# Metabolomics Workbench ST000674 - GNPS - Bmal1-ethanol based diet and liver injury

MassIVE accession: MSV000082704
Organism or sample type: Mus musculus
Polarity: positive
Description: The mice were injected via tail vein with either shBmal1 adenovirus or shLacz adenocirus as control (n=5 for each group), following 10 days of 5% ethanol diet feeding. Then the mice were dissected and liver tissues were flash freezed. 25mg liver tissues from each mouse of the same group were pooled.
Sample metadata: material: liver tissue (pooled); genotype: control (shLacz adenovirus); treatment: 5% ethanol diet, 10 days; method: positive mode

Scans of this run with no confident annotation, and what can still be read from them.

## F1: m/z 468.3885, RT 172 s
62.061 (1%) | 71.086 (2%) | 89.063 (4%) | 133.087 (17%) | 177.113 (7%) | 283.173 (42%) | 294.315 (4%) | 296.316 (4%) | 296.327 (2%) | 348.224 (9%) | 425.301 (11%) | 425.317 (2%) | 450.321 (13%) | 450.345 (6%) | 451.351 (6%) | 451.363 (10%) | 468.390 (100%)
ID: Ion formula probably C24H54NO7+. The call may need more than this one scan.

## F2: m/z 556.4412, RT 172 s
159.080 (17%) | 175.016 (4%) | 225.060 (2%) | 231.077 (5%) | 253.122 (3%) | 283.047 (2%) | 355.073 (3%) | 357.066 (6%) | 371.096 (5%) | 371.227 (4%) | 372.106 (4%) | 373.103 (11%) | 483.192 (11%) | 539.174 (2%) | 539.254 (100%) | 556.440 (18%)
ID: Ion formula probably C28H62NO9+. Much of the strong signal is not assigned to this ion.

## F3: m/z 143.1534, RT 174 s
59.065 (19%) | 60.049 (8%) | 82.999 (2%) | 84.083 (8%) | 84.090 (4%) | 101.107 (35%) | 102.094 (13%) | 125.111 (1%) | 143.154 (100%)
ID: C8H19N2+; most likely C8H18N2 as [M+H]+. No structure assigned.

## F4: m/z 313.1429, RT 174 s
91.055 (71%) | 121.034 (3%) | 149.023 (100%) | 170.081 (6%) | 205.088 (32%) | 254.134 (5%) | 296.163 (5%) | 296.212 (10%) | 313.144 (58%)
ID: Likely Benzyl butyl phthalate, CCCCOC(=O)c1ccccc1C(=O)OCc1ccccc1 or a close isomer (C19H20O4, [M+H]+). Class: Benzene and substituted derivatives.
Peaks:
  m/z 91.055 C7H7+
  m/z 149.023 C8H5O3+
  m/z 313.144 C19H21O4+ precursor
Candidates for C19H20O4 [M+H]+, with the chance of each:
  Benzyl butyl phthalate, CCCCOC(=O)c1ccccc1C(=O)OCc1ccccc1 (44%)
  something else (56%)

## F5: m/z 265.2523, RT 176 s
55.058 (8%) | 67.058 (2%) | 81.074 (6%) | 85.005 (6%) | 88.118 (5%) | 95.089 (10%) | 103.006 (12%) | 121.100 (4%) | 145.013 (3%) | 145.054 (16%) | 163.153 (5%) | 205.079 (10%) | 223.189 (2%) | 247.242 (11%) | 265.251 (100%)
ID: Ion formula probably C18H33O+. May be an in-source fragment.

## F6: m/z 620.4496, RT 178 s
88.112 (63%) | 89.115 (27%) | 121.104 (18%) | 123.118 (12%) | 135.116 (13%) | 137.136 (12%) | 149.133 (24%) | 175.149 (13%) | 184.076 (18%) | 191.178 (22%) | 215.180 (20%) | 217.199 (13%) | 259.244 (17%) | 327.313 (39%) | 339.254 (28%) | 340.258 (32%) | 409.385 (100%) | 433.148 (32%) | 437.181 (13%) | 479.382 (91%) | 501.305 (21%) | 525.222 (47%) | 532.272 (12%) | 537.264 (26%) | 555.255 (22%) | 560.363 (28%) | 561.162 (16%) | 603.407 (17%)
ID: Ion formula probably C36H62NO7+.
Peaks:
  m/z 88.112 C5H14N+
  m/z 123.118 C9H15+
  m/z 135.116 C10H15+
  m/z 149.133 C11H17+
  m/z 175.149 C13H19+
  m/z 184.076 C12H10NO+
  m/z 215.180 C16H23+
  m/z 339.254 C20H35O4+
  m/z 409.385 C30H49+

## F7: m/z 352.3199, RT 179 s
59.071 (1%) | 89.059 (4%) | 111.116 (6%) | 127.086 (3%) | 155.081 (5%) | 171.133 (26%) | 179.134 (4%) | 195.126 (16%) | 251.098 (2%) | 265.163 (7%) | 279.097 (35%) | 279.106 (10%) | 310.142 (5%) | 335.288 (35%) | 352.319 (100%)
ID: Small ions: 111.116 C8H15+, 89.059 C4H9O2+. No formula scored well. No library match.

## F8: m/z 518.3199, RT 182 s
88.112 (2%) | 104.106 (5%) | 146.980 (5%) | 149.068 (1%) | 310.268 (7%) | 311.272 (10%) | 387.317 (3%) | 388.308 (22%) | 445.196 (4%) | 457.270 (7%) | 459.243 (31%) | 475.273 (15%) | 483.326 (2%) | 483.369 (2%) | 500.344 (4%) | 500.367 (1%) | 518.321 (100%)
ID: Ion formula probably C24H50NNaO7P+. A better scan would help confirm this.
